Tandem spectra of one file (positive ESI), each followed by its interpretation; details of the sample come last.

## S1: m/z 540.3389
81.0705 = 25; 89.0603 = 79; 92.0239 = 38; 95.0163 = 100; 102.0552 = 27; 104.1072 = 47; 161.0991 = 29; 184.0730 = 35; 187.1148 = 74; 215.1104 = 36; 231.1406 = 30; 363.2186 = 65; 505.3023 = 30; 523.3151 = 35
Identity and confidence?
Precursor loses NH3 to 523.3151, H2O + NH3 to 505.3023. Small ions: 104.1072 C5H14NO+, 102.0552 C4H8NO2+, 89.0603 C4H9O2+, 81.0705 C6H9+. Commonly read as 104.1072 (choline), 89.0603 (polyethylene glycol unit), though other structures fit. Elutes at 218 s.

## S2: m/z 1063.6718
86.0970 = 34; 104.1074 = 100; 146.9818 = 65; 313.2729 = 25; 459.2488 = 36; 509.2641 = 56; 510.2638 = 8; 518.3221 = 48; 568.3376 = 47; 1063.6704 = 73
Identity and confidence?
Small ions: 104.1074 C5H14NO+, 86.0970 C5H12N+. Commonly read as 104.1074 (choline), 86.0970 (leucine or isoleucine immonium), though other structures fit. Elutes at 219 s.

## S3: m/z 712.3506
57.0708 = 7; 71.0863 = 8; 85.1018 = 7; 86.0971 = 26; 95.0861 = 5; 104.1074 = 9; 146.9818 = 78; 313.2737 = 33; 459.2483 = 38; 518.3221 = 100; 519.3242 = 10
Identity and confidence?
Small ions: 104.1074 C5H14NO+, 86.0971 C5H12N+, 85.1018 C6H13+, 71.0863 C5H11+. Commonly read as 86.0971 (leucine or isoleucine immonium), though other structures fit. Elutes at 219 s.

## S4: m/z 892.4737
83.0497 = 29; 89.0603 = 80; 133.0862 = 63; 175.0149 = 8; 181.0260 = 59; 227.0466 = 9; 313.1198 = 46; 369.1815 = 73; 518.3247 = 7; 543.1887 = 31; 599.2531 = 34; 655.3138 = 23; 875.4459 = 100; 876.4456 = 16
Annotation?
Small ions: 133.0862 C6H13O3+, 89.0603 C4H9O2+, 83.0497 C5H7O+. Commonly read as 133.0862 (polyethylene glycol unit), 89.0603 (polyethylene glycol unit), though other structures fit. Elutes at 220 s.

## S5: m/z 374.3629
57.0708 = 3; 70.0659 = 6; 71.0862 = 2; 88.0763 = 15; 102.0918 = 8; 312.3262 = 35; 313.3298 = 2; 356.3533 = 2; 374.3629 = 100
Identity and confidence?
Composition C22H48NO3+; not identified further. Elutes at 221 s.

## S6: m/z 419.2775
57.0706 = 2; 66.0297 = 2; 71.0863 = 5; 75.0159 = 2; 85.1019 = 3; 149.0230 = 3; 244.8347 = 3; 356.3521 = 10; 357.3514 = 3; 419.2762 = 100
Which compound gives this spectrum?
Composition C23H40NaO5+; not identified further. Another ion of the same compound would help confirm this. Elutes at 223 s.

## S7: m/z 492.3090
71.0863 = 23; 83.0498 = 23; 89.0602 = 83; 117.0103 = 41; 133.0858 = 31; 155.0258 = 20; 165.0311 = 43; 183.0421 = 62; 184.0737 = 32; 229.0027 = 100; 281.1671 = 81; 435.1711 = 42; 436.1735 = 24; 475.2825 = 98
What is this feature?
Small ions: 89.0602 C4H9O2+, 83.0498 C5H7O+, 71.0863 C5H11+. Commonly read as 89.0602 (polyethylene glycol unit), though other structures fit. Elutes at 224 s.

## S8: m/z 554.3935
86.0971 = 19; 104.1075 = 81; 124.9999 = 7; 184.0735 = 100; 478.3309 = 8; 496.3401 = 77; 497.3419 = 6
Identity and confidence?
C26H57N3O7P+; most likely C26H53N2O7P as [M+NH4]+. No structure assigned. Estimated probability 0.72. Elutes at 229 s.
Peak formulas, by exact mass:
- 86.0971 = C5H12N+
- 104.1075 = C5H14NO+
- 124.9999 = C2H6O4P+
- 184.0735 = C5H15NO4P+
- 478.3309 = C24H49NO6P+
- 496.3401 = C24H51NO7P+

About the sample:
Instrument: Q-Exactive MS
Study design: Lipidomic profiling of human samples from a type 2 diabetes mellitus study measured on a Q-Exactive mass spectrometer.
Run details: run type: pooled QC
Study: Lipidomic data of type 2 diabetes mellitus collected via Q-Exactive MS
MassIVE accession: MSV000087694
